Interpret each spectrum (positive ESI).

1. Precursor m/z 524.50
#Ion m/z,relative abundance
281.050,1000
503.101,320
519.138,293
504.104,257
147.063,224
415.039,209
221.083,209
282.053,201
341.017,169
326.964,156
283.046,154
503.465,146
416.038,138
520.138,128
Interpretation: Likely siloxane background ion. Confidence 0.95. Elutes at 3.6 min.

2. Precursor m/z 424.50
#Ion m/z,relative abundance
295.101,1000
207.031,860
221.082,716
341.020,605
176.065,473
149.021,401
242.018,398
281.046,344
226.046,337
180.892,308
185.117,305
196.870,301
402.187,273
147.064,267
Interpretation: Likely siloxane background ion. A better scan would help confirm this. Confidence 0.93. Elutes at 3.6 min.

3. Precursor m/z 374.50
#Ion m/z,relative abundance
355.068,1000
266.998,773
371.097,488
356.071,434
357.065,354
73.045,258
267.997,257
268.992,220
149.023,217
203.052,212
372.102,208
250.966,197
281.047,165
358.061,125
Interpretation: Likely siloxane background ion. Confidence 0.95. Elutes at 3.6 min.

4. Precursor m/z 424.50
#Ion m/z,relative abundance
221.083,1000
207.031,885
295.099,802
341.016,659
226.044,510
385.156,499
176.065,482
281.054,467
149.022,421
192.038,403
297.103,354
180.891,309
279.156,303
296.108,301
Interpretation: Likely siloxane background ion. Confidence 0.95. Elutes at 3.6 min.

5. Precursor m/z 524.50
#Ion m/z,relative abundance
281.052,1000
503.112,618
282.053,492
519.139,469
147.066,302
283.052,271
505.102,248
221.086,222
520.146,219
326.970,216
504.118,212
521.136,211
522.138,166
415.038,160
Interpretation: Likely siloxane background ion. Confidence 0.95. Elutes at 3.6 min.

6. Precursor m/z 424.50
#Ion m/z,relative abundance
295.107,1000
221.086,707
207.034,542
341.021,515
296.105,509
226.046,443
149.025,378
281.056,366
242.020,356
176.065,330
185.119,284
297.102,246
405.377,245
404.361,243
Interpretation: Likely siloxane background ion. A better scan would help confirm this. Confidence 0.93. Elutes at 3.6 min.

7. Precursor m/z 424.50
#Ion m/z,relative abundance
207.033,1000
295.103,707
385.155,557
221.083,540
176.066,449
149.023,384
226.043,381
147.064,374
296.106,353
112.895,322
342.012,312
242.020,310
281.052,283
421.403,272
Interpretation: Likely siloxane background ion. A better scan would help confirm this. Confidence 0.93. Elutes at 3.6 min.

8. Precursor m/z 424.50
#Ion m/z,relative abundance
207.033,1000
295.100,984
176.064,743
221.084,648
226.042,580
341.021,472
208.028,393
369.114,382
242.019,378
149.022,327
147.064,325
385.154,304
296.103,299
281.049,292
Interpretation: Likely siloxane background ion. A better scan would help confirm this. Confidence 0.93. Elutes at 3.6 min.

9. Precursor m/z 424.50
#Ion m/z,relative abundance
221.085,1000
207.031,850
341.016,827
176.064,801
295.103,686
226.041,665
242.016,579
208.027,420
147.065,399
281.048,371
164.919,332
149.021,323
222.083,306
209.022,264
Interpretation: Likely siloxane background ion. A better scan would help confirm this. Confidence 0.93. Elutes at 3.6 min.

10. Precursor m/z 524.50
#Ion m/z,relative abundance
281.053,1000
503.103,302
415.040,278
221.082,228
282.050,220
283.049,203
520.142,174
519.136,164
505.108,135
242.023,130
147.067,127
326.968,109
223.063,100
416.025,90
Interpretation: Likely siloxane background ion. Confidence 0.95. Elutes at 3.6 min.

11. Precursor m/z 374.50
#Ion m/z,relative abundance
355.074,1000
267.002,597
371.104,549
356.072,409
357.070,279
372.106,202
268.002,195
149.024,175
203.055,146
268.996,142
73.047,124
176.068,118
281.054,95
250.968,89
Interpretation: Likely siloxane background ion. A better scan would help confirm this. Confidence 0.93. Elutes at 3.6 min.

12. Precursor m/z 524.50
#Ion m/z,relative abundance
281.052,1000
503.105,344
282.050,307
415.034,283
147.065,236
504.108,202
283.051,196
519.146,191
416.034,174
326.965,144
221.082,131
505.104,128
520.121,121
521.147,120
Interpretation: Likely siloxane background ion. Confidence 0.95. Elutes at 3.6 min.

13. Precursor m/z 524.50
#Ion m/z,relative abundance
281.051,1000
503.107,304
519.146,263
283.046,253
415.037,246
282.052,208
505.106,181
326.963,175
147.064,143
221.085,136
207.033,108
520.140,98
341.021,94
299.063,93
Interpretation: Likely siloxane background ion. Confidence 0.95. Elutes at 3.6 min.

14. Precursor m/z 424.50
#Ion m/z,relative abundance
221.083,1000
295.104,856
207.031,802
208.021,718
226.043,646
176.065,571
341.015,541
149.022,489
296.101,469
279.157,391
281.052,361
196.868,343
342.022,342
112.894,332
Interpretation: Likely siloxane background ion. A better scan would help confirm this. Confidence 0.93. Elutes at 3.6 min.

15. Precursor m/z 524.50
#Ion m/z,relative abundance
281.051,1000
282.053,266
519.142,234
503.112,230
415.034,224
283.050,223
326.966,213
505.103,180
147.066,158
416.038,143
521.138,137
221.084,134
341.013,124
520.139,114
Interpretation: Likely siloxane background ion. Confidence 0.95. Elutes at 3.6 min.

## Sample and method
Sample origin: Homo sapiens
Mass spectrometer: TripleTOF 5600+
Study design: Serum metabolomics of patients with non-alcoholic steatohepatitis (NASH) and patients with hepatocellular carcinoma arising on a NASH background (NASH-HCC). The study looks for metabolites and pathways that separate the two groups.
This injection: clinical group: NASH with hepatocellular carcinoma; material: serum; method: SWATH positive mode
Study: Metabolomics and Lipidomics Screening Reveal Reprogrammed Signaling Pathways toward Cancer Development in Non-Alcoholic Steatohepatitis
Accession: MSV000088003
